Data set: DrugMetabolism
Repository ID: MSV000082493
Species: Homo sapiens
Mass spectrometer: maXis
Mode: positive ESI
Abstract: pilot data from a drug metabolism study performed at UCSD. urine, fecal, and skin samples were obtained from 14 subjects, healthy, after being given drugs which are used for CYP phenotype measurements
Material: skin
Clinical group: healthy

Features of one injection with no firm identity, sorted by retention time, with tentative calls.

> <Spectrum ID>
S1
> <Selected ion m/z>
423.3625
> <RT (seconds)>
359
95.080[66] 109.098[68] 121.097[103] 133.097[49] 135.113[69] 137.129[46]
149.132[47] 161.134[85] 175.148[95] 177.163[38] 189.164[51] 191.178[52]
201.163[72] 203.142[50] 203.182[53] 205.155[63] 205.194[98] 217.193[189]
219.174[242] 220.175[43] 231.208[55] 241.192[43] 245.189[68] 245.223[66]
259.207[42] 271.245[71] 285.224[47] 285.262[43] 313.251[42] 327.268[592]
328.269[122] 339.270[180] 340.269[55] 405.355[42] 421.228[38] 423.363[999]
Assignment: Fragment formulas: 327.268 C23H35O+, 219.174 C15H23O+. Likely formula C30H46O ([M+H]+, ion C30H47O+). (p = 0.84)

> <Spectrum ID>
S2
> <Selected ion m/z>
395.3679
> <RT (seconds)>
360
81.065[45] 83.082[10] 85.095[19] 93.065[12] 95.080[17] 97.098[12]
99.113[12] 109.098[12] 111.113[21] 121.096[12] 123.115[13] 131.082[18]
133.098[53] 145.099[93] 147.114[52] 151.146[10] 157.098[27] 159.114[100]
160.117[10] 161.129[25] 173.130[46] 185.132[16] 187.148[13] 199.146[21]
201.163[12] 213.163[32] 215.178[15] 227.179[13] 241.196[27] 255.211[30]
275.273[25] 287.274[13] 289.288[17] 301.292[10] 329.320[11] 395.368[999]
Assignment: Tentative composition C29H47+. A better scan would help confirm this.

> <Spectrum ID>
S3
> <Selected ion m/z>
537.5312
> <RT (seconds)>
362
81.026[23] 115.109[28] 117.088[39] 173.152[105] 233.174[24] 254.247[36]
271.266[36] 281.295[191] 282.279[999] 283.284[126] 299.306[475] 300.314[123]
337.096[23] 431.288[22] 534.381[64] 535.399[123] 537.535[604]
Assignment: [M+H]+ of C34H68N2O2; a weak lead is N-[2-(hexadecanoylamino)ethyl]hexadecanamide, CCCCCCCCCCCCCCCC(=O)NCCNC(=O)CCCCCCCCCCCCCCC or something close to it. Class: Fatty Acyls. (p = 0.63).
Possible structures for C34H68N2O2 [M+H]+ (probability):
N-[2-(hexadecanoylamino)ethyl]hexadecanamide, CCCCCCCCCCCCCCCC(=O)NCCNC(=O)CCCCCCCCCCCCCCC 0.63
other 0.37

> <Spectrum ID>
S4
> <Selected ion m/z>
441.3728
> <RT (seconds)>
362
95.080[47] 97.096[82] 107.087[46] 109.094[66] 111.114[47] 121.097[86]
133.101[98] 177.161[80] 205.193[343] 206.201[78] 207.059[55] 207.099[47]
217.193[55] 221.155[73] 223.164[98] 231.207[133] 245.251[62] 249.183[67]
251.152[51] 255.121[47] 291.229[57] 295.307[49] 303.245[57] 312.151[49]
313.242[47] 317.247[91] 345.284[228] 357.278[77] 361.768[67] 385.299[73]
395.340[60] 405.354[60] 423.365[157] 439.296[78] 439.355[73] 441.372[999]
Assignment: Composition C30H49O2+; not identified further.

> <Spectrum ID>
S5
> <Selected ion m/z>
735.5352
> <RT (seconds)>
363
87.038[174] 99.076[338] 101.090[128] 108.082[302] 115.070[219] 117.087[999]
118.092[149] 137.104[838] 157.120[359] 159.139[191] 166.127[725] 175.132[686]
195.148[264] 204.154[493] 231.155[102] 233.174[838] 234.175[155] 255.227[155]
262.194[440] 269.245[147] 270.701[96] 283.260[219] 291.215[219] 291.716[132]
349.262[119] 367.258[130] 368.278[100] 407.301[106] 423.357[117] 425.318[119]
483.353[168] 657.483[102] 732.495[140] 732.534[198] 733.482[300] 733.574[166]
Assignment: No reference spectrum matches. No formula scored well. Mass differences fit C6H6 to 657.483. Low-mass fragments fit 108.082 C7H10N+.

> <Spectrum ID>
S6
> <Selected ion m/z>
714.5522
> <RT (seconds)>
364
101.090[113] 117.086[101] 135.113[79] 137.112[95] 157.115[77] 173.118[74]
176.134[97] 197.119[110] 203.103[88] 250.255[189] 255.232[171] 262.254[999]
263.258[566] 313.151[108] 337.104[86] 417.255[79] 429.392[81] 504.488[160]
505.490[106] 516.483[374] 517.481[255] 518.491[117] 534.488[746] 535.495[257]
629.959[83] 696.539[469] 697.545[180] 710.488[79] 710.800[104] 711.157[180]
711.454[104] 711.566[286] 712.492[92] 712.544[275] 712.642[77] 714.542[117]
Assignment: Assigned ions: 696.539 C40H74NO8+, 534.488 C34H64NO3+, 517.481 C31H65O5+, 262.254 C18H32N+. Probably HexCer 34:2;O3, C40H75NO9, as [M+H]+. (p = 0.75)

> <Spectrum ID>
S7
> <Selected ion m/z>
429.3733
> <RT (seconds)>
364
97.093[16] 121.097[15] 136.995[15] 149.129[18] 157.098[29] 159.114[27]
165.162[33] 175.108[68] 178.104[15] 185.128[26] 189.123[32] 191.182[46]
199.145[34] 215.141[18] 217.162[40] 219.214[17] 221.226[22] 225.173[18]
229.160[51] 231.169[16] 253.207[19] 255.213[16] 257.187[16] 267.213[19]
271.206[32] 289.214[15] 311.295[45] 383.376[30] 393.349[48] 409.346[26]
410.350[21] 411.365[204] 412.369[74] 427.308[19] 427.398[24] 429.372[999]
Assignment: Fragment formulas: 393.349 C29H45+, 311.295 C20H39O2+, 229.160 C16H21O+, 165.162 C12H21+. Tentative composition C29H49O2+.

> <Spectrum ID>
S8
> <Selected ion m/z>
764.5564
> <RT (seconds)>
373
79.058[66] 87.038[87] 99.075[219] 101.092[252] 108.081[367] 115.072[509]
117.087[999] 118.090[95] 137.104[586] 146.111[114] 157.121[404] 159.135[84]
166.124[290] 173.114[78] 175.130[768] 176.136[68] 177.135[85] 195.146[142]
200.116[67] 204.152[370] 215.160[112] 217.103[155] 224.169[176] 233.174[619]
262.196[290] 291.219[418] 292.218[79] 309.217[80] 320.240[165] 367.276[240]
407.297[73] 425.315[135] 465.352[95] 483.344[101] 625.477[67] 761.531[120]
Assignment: Tentative composition C42H79NNaO9+. This ion alone may not settle the call.

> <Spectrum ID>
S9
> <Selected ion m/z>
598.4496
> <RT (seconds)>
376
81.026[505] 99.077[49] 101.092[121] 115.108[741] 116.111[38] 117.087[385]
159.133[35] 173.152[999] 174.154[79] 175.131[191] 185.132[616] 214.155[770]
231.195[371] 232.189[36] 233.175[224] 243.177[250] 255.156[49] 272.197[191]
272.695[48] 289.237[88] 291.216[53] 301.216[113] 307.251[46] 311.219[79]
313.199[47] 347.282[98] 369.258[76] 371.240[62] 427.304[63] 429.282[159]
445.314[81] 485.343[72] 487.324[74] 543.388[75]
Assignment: Likely formula C30H60O10 ([M+NH4]+, ion C30H64NO10+). (p = 0.76)

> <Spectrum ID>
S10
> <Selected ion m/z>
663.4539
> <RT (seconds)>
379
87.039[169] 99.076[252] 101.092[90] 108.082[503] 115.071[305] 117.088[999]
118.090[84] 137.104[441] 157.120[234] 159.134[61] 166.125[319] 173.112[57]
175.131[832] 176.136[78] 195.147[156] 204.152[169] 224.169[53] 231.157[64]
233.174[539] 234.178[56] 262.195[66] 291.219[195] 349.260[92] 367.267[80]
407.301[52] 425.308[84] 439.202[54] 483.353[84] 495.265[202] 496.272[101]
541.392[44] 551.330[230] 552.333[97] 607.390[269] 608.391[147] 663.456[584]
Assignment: Composition C42H64O4P+; not identified further. A better scan would help confirm this. Some main peaks are unassigned, so the spectrum may be mixed.

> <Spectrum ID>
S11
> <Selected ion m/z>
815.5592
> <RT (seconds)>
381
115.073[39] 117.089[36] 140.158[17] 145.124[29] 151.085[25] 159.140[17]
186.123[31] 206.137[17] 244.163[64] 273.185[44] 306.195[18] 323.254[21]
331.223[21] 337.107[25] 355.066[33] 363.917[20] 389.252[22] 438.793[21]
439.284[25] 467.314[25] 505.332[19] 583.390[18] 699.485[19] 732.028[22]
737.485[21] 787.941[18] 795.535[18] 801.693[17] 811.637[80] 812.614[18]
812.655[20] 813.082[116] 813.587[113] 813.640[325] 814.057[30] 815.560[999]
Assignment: Tentative composition C46H81NaO8P+. This ion alone may not settle the call.

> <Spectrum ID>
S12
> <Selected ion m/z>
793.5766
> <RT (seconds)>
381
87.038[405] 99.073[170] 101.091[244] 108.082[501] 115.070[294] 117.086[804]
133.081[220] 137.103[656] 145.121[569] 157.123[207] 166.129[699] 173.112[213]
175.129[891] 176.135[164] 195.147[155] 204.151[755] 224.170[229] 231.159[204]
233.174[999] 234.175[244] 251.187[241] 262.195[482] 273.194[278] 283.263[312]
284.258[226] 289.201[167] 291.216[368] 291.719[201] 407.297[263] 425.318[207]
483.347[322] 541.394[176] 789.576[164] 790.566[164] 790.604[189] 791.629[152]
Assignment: Tentative composition C44H83NaO8P+. This ion alone may not settle the call.

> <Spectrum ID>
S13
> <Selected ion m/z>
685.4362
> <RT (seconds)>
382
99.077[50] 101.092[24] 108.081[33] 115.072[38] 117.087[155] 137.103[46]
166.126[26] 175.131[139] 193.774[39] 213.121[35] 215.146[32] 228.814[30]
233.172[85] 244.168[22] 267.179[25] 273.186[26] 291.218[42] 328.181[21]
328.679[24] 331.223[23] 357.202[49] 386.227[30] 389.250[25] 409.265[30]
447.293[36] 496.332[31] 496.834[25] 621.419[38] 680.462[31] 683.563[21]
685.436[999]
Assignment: Composition C42H63NaO4P+; not identified further. This ion alone may not settle the call.

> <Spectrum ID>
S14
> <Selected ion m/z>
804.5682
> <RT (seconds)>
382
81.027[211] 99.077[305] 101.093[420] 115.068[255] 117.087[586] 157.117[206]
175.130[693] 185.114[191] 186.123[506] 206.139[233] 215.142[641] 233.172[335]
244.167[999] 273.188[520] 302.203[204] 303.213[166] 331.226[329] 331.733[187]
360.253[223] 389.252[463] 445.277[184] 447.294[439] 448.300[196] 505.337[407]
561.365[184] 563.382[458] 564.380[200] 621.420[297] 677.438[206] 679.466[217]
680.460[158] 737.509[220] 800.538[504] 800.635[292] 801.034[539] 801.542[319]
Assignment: Tentative composition C45H79N3O7P+. This ion alone may not settle the call. (p = 0.57)

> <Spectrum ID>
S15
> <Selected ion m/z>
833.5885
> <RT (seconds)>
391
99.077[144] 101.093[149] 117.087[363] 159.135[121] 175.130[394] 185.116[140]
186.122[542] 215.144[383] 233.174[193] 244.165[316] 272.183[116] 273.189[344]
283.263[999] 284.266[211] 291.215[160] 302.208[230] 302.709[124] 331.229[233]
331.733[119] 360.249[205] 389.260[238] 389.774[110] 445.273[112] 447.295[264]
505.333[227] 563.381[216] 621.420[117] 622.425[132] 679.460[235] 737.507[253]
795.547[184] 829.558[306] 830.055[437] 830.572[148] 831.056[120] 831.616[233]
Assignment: A weak lead: PC 40:7, C48H82NO8P, [M+H]+. What was isolated is the M+1 isotope of that ion. (p = 0.56)

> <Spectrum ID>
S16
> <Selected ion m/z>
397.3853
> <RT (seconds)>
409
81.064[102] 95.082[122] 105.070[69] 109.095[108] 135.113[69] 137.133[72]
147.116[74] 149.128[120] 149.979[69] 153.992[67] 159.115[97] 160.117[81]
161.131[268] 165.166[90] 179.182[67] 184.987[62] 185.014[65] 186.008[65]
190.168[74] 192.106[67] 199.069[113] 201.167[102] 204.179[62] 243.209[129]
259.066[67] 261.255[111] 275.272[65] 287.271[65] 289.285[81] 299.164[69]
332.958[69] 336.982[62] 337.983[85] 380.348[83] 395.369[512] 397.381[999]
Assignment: Tentative composition C29H49+. A better scan would help confirm this.
